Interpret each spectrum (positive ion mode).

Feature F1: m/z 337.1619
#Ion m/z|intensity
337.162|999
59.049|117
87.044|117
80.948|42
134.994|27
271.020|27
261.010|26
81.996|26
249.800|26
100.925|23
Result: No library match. No formula scored well. Low-mass fragments fit 87.044 C4H7O2+, 59.049 C3H7O+. Retention time: 4.0 min.

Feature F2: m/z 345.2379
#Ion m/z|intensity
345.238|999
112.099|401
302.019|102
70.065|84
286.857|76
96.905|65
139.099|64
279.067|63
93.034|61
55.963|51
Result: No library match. Tentative formulas, best first: C17H33N2O5+ (43% of fragment height). Low-mass fragments fit 70.065 C4H8N+. Commonly read as 70.065 (proline immonium), though other structures fit. Retention time: 6.9 min.

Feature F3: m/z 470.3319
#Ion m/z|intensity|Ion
59.050|999|C3H7O+
117.091|328|C6H13O2+
87.044|145|C4H7O2+
160.061|100|C6H10NO4+
338.230|94|
290.200|62|
90.055|61|
Result: Ion formula probably C22H48NO9+. Retention time: 4.9 min.

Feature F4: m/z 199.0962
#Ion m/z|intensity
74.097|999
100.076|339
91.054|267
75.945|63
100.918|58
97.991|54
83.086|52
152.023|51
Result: Ion formula probably C10H15O4+. The call may need more than this one scan. Some main peaks are unassigned, so the spectrum may be mixed. Retention time: 3.7 min.

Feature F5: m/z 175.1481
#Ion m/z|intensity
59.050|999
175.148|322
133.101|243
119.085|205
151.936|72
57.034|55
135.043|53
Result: Ion formula probably C13H19+. The call may need more than this one scan. Some main peaks are unassigned, so the spectrum may be mixed. Retention time: 3.0 min.

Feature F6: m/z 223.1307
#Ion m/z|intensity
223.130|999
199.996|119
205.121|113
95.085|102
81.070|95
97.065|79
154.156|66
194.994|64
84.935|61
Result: Ion formula probably C11H20NaO3+. May be an in-source fragment. Retention time: 4.2 min.

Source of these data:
Organism: Homo sapiens
Acquired on: Q Exactive
Study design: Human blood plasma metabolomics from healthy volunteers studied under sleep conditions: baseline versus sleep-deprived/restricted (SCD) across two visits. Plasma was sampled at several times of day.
Time: Visit2
Clinical group: sleep deprivation
Extract: methanol-water (4:1)
Sampling clock time: 23:15
Material: blood plasma
Method: C18 positive mode Q Exactive
Study: ONR Primary - Human-Plasma
